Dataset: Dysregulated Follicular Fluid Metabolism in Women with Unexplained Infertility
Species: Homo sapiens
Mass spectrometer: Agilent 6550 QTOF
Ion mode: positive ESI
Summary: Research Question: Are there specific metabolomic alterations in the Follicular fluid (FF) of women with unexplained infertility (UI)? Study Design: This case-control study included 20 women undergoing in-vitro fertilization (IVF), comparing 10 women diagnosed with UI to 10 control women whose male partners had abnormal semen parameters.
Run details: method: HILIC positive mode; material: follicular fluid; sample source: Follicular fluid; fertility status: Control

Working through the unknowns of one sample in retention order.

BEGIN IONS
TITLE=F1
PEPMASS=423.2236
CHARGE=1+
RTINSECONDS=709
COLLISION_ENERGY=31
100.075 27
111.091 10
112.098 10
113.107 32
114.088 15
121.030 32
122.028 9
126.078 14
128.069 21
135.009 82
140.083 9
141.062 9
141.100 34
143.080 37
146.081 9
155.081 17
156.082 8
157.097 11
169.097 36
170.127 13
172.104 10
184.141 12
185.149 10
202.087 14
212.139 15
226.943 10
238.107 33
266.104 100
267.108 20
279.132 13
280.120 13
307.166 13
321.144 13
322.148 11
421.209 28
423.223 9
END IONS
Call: By mass alone: 170.127 C8H16N3O+, 113.107 C6H13N2+, 111.091 C6H11N2+, 100.075 C5H10NO+. Formula: undetermined. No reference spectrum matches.

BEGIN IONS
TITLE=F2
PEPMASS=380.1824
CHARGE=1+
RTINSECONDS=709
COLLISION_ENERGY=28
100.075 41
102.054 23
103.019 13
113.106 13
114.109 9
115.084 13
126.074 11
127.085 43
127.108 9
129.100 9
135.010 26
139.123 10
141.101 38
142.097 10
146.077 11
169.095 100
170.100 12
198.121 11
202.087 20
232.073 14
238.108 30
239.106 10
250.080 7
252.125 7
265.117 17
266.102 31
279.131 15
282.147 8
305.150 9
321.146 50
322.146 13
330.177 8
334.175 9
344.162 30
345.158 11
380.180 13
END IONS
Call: Losses from the precursor: 2 H2O to 344.162. By mass alone: 141.101 C7H13N2O+, 127.085 C6H11N2O+, 113.106 C6H13N2+, 102.054 C4H8NO2+, 100.075 C5H10NO+. Formula: undetermined. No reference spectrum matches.

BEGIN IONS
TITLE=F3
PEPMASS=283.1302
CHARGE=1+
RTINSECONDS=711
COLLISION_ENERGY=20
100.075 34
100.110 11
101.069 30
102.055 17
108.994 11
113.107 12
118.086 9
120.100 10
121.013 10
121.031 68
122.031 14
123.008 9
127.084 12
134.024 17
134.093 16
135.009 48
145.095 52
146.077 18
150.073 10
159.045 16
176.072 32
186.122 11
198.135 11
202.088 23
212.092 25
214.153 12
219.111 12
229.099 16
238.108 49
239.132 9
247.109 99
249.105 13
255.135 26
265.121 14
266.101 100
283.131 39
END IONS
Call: Losses from the precursor: CO to 255.135, 2 H2O to 247.109, CH3NO to 238.108, 3 H2O to 229.099. C10H23N2O5S+; most likely C10H22N2O5S as [M+H]+. No structure assigned.

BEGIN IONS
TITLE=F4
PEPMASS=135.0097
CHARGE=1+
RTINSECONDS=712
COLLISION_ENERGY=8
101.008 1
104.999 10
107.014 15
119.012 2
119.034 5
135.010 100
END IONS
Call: Losses from the precursor: CO to 107.014, CH2O to 104.999. Formula: undetermined. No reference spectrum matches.

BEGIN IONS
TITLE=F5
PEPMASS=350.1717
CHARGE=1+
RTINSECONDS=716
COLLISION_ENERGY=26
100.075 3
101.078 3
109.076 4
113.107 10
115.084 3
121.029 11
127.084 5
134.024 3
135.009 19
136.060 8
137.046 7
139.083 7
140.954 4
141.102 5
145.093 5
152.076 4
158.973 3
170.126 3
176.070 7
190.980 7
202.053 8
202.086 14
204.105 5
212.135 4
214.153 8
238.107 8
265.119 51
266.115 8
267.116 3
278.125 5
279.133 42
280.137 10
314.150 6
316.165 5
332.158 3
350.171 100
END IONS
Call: Losses from the precursor: 2 H2O to 314.150. By mass alone: 100.075 C5H10NO+. Formula: undetermined. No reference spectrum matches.

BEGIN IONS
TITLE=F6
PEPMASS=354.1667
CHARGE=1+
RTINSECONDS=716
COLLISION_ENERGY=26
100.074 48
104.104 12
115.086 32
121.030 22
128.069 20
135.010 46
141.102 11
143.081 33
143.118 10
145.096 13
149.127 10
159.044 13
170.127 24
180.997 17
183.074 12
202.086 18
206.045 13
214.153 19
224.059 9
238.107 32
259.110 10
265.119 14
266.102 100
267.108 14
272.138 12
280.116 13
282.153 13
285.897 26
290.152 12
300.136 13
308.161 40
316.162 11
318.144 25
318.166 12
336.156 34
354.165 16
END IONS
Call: Losses from the precursor: H2O to 336.156, 2 H2O to 318.144, CH2O2 to 308.161. By mass alone: 170.127 C8H16N3O+, 149.127 C6H17N2O2+, 115.086 C5H11N2O+. Formula: undetermined. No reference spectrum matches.

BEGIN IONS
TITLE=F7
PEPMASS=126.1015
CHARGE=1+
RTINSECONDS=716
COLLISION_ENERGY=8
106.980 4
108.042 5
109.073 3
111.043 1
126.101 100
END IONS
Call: C6H12N3+; most likely C6H11N3 as [M+H]+. No structure assigned.

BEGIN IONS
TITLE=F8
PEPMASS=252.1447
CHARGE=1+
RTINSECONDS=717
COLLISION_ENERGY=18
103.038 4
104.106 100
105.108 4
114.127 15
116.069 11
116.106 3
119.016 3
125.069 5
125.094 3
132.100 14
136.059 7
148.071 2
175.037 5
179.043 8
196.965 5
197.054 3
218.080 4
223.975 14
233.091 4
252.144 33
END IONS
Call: By mass alone: 116.069 C5H10NO2+, 114.127 C7H16N+, 104.106 C5H14NO+. Commonly read as 104.106 (choline), though other structures fit. Formula: undetermined. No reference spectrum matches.

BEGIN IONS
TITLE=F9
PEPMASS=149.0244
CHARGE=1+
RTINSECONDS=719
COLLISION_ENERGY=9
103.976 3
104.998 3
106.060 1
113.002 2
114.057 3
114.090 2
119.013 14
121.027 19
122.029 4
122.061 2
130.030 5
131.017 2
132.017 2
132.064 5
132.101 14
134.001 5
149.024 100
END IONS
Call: Losses from the precursor: CH2O to 119.013. Formula: undetermined. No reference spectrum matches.

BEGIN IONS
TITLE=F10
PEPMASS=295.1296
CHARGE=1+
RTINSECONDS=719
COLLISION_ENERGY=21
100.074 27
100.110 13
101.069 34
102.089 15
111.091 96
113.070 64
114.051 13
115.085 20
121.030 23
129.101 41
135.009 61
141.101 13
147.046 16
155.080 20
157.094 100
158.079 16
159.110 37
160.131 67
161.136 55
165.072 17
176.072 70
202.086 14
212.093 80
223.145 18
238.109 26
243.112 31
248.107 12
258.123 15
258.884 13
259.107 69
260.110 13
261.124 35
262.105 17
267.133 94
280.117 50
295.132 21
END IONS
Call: By mass alone: 141.101 C7H13N2O+, 129.101 C6H13N2O+, 115.085 C5H11N2O+, 113.070 C5H9N2O+, 111.091 C6H11N2+. Formula: undetermined. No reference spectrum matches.

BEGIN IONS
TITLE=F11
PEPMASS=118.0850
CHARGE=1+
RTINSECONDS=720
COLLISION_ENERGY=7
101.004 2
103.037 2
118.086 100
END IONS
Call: Tentative composition C5H12NO2+. This scan alone may not settle the call.

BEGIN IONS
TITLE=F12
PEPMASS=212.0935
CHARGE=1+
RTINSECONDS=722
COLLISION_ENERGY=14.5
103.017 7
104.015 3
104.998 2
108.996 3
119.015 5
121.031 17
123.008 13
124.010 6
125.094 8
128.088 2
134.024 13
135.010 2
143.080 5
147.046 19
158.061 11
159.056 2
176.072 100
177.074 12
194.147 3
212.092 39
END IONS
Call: Losses from the precursor: 2 H2O to 176.072, 3 H2O to 158.061, C3H9NO2 to 121.031. Ranked ion formulas (unconfirmed): C7H18NO4S+ 0.74. Top candidate: [M+H]+ of C7H17NO4S. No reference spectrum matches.

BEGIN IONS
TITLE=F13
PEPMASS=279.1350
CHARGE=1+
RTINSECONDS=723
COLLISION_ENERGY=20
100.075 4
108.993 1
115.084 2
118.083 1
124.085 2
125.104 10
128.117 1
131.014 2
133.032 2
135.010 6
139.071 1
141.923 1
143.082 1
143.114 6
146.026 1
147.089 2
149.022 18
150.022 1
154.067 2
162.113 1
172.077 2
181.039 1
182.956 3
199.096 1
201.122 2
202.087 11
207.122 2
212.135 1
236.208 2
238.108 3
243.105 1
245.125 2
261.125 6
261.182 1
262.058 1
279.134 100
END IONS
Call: Losses from the precursor: H2O to 261.125. By mass alone: 100.075 C5H10NO+. Formula: undetermined. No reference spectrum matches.

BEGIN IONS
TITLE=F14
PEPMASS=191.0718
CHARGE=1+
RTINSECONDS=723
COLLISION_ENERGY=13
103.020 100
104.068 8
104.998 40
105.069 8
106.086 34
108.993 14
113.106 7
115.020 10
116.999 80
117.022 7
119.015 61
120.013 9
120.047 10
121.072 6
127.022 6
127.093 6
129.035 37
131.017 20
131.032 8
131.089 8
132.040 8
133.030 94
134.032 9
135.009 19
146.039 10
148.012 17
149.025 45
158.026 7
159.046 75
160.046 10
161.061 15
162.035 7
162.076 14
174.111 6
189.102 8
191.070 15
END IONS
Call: Losses from the precursor: CH2O to 161.061, CH4O to 159.046, C3H6 to 149.025, C4H8 to 135.009. By mass alone: 113.106 C6H13N2+. Formula: undetermined. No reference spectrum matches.

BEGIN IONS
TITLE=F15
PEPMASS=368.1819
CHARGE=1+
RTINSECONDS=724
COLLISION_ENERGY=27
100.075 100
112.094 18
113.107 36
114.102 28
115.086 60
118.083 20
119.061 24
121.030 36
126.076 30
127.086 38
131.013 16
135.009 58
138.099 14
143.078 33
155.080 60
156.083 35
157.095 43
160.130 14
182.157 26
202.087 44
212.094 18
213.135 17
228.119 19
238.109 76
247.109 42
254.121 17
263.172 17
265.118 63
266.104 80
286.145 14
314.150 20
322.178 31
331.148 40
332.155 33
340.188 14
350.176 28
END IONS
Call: Losses from the precursor: CO to 340.188, 3 H2O to 314.150. By mass alone: 127.086 C6H11N2O+, 115.086 C5H11N2O+, 114.102 C5H12N3+, 113.107 C6H13N2+, 100.075 C5H10NO+. Ranked ion formulas (unconfirmed): C14H30N3O6S+ 0.20. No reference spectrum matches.

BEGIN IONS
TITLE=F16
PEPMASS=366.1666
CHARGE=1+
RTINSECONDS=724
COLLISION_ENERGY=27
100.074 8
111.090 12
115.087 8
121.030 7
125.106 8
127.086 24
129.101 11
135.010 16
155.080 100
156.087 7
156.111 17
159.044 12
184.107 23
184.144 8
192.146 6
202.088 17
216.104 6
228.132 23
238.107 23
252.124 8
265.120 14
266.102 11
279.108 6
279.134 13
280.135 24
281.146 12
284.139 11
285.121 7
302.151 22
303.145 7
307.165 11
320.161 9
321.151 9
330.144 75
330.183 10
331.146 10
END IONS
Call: Losses from the precursor: CH2O2 + H2O to 302.151. By mass alone: 155.080 C7H11N2O2+, 129.101 C6H13N2O+, 127.086 C6H11N2O+, 125.106 C7H13N2+. Formula: undetermined. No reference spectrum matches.
